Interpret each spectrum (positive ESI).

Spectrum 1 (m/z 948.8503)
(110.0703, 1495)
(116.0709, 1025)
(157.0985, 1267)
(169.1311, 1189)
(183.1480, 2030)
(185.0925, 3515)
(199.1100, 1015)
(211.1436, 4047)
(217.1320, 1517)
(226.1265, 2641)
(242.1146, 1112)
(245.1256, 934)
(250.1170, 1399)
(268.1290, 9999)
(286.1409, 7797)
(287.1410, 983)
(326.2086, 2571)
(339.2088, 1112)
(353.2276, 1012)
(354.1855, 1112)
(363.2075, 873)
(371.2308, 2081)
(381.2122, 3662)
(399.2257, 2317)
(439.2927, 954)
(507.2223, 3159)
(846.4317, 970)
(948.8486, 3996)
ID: Small ions: 116.0709 C5H10NO2+. Formula: undetermined. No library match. Retention time: 4.8 min.

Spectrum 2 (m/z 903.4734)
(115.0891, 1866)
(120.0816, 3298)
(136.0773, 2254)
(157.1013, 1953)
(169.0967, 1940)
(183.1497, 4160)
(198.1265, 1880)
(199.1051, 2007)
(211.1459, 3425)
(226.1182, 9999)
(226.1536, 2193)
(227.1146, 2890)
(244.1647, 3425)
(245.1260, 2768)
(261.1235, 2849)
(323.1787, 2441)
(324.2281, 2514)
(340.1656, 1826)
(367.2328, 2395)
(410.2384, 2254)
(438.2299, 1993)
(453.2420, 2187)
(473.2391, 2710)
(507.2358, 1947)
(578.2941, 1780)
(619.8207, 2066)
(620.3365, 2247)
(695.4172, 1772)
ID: Small ions: 157.1013 C12H13+, 120.0816 C8H10N+. Often a marker: 120.0816 (phenylalanine immonium); isomers are possible. Formula: undetermined. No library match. Retention time: 4.8 min.

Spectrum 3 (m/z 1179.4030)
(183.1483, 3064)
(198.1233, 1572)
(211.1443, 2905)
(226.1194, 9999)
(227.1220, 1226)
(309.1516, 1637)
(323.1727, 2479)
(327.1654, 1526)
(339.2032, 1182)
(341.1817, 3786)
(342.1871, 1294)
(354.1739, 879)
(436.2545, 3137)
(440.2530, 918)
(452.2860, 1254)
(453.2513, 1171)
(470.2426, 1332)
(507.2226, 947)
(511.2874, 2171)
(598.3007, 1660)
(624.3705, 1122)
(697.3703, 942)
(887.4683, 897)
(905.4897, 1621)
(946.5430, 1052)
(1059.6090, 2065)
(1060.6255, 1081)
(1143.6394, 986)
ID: Formula: undetermined. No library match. Retention time: 5.1 min.

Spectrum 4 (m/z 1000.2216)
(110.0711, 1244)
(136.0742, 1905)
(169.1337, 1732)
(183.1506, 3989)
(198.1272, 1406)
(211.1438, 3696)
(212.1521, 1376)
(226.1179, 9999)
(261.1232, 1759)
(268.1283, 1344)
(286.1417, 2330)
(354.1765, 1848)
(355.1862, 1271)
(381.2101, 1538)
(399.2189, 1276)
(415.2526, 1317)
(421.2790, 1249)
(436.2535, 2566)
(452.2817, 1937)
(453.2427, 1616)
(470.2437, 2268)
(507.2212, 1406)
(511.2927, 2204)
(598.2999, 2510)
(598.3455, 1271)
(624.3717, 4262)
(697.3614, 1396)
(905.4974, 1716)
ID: Small ions: 169.1337 C9H17N2O+, 110.0711 C5H8N3+. Formula: undetermined. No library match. Retention time: 5.3 min.

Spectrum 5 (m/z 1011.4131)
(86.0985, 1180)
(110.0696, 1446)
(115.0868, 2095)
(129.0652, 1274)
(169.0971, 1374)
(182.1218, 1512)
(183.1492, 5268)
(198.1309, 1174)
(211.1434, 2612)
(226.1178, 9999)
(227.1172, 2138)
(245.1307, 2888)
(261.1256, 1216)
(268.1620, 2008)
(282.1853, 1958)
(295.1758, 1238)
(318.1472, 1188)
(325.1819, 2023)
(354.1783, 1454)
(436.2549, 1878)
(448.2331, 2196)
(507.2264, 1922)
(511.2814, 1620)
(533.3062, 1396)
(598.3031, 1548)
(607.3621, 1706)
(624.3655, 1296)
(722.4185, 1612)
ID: Small ions: 129.0652 C5H9N2O2+, 115.0868 C5H11N2O+. Formula: undetermined. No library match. Retention time: 5.5 min.

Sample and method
Species: Homo sapiens
Instrument: maXis
This injection: material: breast milk; extract: methanol-water (4:1); method: positive ESI, C18 RP-UPLC, maXis Impact, 5 uL injection; clinical group: healthy
